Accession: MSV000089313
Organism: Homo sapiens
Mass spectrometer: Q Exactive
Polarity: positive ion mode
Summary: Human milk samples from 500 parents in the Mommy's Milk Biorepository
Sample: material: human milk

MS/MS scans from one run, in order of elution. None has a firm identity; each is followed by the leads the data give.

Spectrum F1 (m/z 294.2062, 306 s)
[221.1176,100%] "C13H17O3+ (C4H11N lost)"
[90.9768,64%]
[158.9644,23%]
[74.0968,19%] "C4H12N+"
[294.2071,17%] "C17H28NO3+ precursor"
[277.1805,15%] "C17H25O3+ (NH3 lost)"
[57.0704,14%] "C4H9+"
[80.9481,14%]
[222.1209,12%]
[100.0757,11%] "C5H10NO+"
[258.2149,11%]
[165.0547,11%] "C9H9O3+"
[137.0598,9%] "C8H9O2+"
[81.0701,9%] "C6H9+"
[95.0856,8%] "C7H11+"
[277.2162,8%]
[128.1070,7%] "C7H14NO+"
[193.1223,7%] "C12H17O2+"
[109.1013,7%] "C8H13+"
[107.0857,6%] "C8H11+"
[69.0704,5%] "C5H9+"
[121.1013,5%] "C9H13+"
[133.1014,5%] "C10H13+"
[83.0857,5%] "C6H11+"
[151.1121,4%] "C10H15O+"
[219.1756,4%]
[123.1167,4%] "C9H15+"
[226.9519,4%]
[79.0543,4%]
[289.8329,4%]
[53.9104,4%]
[99.0806,3%]
[256.2312,3%]
[50.9851,3%]
[131.0856,3%]
[192.9505,3%]
What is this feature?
Tentative composition C17H28NO3+. Confidence 0.85.

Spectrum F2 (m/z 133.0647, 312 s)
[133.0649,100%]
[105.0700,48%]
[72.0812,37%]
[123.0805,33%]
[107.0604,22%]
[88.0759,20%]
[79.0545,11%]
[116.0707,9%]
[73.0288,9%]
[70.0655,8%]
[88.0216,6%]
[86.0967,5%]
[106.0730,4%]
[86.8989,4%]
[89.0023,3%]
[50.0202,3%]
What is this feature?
Precursor loses CO to 105.0700. Low-mass fragments fit 105.0700 C8H9+, 86.0967 C5H12N+, 79.0545 C6H7+, 72.0812 C4H10N+, 70.0655 C4H8N+.

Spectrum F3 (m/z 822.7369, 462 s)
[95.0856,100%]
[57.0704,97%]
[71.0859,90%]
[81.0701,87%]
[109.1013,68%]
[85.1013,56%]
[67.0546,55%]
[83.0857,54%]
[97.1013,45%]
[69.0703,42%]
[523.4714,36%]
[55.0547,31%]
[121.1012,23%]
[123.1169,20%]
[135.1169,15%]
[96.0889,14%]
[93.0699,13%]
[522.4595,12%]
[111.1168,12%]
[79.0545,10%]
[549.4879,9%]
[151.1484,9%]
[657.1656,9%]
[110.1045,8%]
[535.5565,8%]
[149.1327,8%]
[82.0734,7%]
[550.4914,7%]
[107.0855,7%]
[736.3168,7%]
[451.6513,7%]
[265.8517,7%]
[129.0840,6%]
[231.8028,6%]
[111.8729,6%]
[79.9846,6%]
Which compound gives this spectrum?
Low-mass fragments fit 151.1484 C11H19+, 149.1327 C11H17+, 135.1169 C10H15+, 123.1169 C9H15+, 121.1012 C9H13+, 111.1168 C8H15+, 109.1013 C8H13+, 107.0855 C8H11+, 97.1013 C7H13+, 95.0856 C7H11+, 93.0699 C7H9+, 85.1013 C6H13+, 83.0857 C6H11+, 81.0701 C6H9+, 79.0545 C6H7+, 71.0859 C5H11+, 69.0703 C5H9+, 67.0546 C5H7+, 55.0547 C4H7+.

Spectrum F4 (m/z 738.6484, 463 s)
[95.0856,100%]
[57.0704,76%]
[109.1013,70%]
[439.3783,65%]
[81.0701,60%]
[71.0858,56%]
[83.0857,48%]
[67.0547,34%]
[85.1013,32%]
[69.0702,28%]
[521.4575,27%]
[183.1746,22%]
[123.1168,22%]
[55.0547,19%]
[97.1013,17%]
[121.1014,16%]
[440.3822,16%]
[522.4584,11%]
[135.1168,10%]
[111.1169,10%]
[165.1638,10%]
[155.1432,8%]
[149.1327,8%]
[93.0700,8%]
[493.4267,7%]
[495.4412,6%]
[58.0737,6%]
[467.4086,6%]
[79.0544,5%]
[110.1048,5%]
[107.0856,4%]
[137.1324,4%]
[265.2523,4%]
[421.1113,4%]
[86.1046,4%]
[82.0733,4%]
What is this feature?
Low-mass fragments fit 165.1638 C12H21+, 155.1432 C10H19O+, 149.1327 C11H17+, 135.1168 C10H15+, 123.1168 C9H15+, 121.1014 C9H13+, 111.1169 C8H15+, 109.1013 C8H13+, 97.1013 C7H13+, 95.0856 C7H11+, 93.0700 C7H9+, 85.1013 C6H13+, 83.0857 C6H11+, 81.0701 C6H9+, 71.0858 C5H11+, 69.0702 C5H9+, 67.0547 C5H7+, 57.0704 C4H9+, 55.0547 C4H7+.

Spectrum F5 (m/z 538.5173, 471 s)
[264.2689,100%] "C18H34N+"
[236.2375,20%] "C16H30N+"
[265.2722,18%]
[252.2688,10%] "C17H34N+"
[282.2790,10%] "C18H36NO+"
[81.0701,9%] "C6H9+"
[444.6825,8%]
[250.7690,6%]
[267.9224,6%]
[215.0796,6%]
[101.8495,6%]
[219.9186,5%]
[214.1450,5%]
[59.0174,5%]
[74.0158,5%]
[50.9715,4%]
Which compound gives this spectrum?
Likely the lipid Cer 34:1;O2 (C34H67NO3, [M+H]+). Confidence 0.74.
